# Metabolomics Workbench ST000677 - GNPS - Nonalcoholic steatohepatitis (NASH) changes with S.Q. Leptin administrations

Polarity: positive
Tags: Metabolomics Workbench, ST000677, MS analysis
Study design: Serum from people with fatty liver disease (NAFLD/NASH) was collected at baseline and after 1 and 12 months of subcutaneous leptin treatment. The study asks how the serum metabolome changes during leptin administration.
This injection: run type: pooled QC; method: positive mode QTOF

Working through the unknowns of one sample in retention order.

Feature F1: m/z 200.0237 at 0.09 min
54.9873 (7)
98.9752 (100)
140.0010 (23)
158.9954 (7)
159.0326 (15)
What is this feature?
Likely calcium adduct ion: CaC6H10NO4+.

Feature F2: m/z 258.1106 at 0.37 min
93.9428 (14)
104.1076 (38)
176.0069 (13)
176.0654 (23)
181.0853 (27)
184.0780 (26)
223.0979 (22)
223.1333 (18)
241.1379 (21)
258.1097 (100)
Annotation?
Ion formula probably C8H21NO6P+.

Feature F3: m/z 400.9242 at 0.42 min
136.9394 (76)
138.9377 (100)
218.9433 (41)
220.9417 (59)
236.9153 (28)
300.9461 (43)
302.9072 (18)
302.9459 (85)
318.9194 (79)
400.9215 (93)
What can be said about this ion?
Likely inorganic or metal-containing ion.

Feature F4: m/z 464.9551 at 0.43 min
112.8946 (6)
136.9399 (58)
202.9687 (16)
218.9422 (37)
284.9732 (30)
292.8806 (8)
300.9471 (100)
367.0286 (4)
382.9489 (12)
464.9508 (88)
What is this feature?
Likely inorganic or metal-containing ion.

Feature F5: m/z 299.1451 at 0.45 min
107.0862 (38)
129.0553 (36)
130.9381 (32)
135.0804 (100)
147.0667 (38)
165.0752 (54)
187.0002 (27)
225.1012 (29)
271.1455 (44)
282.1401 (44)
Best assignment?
Small ions: 129.0553 C6H9O3+, 107.0862 C8H11+. Formula: undetermined. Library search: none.

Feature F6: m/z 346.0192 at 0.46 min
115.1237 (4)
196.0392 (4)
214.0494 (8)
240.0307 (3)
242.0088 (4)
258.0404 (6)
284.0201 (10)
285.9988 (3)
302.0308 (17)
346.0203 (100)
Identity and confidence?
Likely metal adduct ion.

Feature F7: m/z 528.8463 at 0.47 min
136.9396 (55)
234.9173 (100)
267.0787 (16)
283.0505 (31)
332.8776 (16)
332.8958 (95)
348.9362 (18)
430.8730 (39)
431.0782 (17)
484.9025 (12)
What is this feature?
Likely inorganic or metal-containing ion.

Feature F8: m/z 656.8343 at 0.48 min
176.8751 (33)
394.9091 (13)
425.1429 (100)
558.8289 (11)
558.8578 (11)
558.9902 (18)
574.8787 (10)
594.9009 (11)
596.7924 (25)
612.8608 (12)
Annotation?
Likely inorganic or metal-containing ion.

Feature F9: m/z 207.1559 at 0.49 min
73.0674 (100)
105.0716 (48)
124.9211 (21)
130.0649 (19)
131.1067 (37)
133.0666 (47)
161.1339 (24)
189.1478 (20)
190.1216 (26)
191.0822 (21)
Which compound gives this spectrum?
Formula: undetermined. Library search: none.

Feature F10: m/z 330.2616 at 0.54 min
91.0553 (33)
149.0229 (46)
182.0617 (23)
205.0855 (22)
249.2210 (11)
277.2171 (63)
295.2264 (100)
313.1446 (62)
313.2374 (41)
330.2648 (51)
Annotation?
Formula: undetermined. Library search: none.

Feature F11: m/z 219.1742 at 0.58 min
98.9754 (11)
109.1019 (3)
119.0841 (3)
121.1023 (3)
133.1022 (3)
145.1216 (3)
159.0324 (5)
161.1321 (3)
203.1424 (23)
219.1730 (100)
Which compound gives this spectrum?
Small ions: 161.1321 C12H17+, 109.1019 C8H13+. Formula: undetermined. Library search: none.

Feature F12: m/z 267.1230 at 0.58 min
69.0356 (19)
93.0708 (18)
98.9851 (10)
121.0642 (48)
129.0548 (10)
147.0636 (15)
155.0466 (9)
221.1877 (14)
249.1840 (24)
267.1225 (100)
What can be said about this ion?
Losses from the precursor: C6H10O4 to 121.0642. Small ions: 129.0548 C6H9O3+, 93.0708 C7H9+. Formula: undetermined. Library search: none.

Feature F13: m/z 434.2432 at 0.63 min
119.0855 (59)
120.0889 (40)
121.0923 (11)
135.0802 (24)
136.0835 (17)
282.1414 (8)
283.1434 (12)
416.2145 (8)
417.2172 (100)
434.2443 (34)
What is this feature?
Losses from the precursor: NH3 to 417.2172. Ranked ion formulas (unconfirmed): C26H32N3O3+ 0.83. The first would be C26H31N3O3 as [M+H]+. Assuming C26H32N3O3+: assigned ions: 417.2172 C26H29N2O3+, 283.1434 C17H19N2O2+, 135.0802 C9H11O+, 119.0855 C9H11+. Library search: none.

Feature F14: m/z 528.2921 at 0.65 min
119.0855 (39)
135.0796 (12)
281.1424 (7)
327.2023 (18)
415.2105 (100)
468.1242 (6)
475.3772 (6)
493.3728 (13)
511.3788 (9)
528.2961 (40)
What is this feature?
Small ions: 119.0855 C9H11+. Ranked ion formulas (unconfirmed): C28H43NNaO7+ 0.09. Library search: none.

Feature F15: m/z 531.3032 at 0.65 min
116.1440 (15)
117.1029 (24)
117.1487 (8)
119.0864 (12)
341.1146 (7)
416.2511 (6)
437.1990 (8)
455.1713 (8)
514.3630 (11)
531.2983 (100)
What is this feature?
Small ions: 119.0864 C9H11+, 117.1029 C5H13N2O+, 116.1440 C7H18N+. Formula: undetermined. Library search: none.
